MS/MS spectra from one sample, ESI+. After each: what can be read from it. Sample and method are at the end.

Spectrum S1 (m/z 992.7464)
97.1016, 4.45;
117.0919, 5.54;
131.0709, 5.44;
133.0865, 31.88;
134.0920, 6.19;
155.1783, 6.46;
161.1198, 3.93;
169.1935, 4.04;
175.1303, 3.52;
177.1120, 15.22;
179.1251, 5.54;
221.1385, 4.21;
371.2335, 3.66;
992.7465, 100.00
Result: Low-mass fragments fit 133.0865 C6H13O3+, 131.0709 C6H11O3+, 97.1016 C7H13+. Often a marker: 133.0865 (polyethylene glycol unit); isomers are possible. RT = 581 s

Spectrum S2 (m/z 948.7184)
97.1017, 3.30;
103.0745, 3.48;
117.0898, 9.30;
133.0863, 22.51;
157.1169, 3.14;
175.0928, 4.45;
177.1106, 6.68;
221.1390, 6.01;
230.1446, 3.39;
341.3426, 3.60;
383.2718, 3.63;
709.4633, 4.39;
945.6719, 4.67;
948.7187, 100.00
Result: Composition C48H102NO16+; not identified further. A better scan would help confirm this. RT = 584 s

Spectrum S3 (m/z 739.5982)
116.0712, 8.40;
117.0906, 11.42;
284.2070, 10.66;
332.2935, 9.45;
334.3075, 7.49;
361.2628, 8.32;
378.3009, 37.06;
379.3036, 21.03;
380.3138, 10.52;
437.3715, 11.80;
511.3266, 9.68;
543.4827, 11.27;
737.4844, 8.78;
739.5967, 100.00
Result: Low-mass fragments fit 116.0712 C5H10NO2+. RT = 587 s

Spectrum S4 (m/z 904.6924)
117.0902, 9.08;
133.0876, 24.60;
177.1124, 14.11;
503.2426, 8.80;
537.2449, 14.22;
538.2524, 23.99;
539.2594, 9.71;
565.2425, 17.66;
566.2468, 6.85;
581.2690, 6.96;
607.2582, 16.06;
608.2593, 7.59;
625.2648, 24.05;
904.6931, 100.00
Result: Ion formula probably C46H98NO15+. A better scan would help confirm this. RT = 588 s

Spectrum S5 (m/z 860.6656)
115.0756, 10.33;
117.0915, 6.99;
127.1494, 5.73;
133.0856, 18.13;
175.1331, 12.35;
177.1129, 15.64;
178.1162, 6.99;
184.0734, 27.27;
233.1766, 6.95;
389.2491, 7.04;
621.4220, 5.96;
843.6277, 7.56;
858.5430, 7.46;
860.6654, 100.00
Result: Low-mass fragments fit 117.0915 C6H13O2+, 115.0756 C6H11O2+. RT = 591 s

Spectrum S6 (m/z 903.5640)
117.0900, 16.96;
175.1327, 19.75 = C9H19O3+;
503.2417, 22.55 = C31H35O6+;
521.2540, 22.14;
537.2497, 27.25 = C32H33N4O4+;
538.2546, 35.47 = C29H36N3O7+;
565.2470, 34.57;
566.2495, 27.56;
567.2456, 17.20;
607.2566, 28.64 = C35H35N4O6+;
624.2635, 15.72;
625.2686, 61.23;
626.2654, 27.15;
903.5645, 100.00 = C55H75N4O7+ (precursor)
Result: Ion formula probably C55H75N4O7+. Likely class: Tetrapyrroles and derivatives. Estimated probability 0.58. RT = 595 s

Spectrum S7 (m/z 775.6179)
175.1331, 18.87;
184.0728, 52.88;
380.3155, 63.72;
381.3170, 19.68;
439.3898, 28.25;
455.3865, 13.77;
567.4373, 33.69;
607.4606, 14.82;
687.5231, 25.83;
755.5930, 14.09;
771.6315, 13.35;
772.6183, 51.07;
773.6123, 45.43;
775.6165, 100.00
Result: Not annotated. RT = 596 s

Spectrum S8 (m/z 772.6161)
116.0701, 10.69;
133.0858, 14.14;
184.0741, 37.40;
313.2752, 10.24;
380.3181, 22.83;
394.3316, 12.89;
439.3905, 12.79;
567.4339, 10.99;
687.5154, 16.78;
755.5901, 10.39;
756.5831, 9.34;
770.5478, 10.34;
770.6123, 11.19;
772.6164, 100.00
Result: Precursor loses NH3 to 755.5901. Low-mass fragments fit 133.0858 C6H13O3+, 116.0701 C5H10NO2+. Often a marker: 133.0858 (polyethylene glycol unit); isomers are possible. RT = 597 s

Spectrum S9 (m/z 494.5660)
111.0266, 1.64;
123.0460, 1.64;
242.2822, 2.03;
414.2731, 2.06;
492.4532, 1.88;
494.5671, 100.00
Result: Ion formula probably C34H72N+. RT = 597 s

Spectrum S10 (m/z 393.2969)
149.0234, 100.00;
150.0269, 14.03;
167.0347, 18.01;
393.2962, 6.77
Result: Likely formula C22H42O4 ([M+Na]+, ion C22H42NaO4+). RT = 599 s

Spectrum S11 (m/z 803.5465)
101.0584, 8.28;
156.0903, 8.72;
159.0973, 9.23;
173.1191, 12.13;
175.1336, 14.47 = C9H19O3+;
184.0733, 25.07 = C9H12O4+•;
186.1224, 8.36;
236.1464, 9.95;
301.1398, 15.48 = C16H22NaO4+;
413.2659, 100.00 = C24H38NaO4+;
414.2711, 32.79;
800.6182, 13.16;
801.6212, 14.83;
803.5461, 10.32 = C48H76NaO8+ (precursor)
Result: Composition C48H76NaO8+; not identified further. A better scan would help confirm this. Estimated probability 0.95. RT = 600 s

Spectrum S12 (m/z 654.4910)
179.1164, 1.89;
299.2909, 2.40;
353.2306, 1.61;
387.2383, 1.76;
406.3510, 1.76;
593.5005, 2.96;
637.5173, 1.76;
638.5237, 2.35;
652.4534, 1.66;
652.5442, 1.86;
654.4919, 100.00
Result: Composition C35H69NNaO8+; not identified further. Another ion of the same compound would help confirm this. RT = 603 s

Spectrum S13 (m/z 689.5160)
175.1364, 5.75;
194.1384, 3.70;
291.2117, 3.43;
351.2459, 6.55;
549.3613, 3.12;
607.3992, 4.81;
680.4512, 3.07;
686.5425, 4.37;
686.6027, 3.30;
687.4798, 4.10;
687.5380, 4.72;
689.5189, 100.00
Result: Ion formula probably C36H74NaO10+. Another ion of the same compound would help confirm this. RT = 604 s

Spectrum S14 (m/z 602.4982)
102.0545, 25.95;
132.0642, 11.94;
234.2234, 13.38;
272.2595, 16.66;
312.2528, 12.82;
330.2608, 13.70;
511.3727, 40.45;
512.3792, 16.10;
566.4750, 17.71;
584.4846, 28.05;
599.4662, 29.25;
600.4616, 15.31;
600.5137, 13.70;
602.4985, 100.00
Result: Composition C34H68NO7+; not identified further. A better scan would help confirm this. RT = 605 s

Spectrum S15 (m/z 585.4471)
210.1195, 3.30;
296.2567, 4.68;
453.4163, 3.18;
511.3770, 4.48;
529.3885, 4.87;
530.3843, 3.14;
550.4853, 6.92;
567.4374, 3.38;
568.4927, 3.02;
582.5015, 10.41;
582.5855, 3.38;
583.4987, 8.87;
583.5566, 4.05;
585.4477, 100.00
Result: Ion formula probably C35H62NaO5+. Another ion of the same compound would help confirm this. RT = 612 s

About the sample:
Species: Cyanobacteria
Instrument: maXis
Data set: Cyanobacteria Plate 32 33 34
Keywords: cyanobacterial extracts
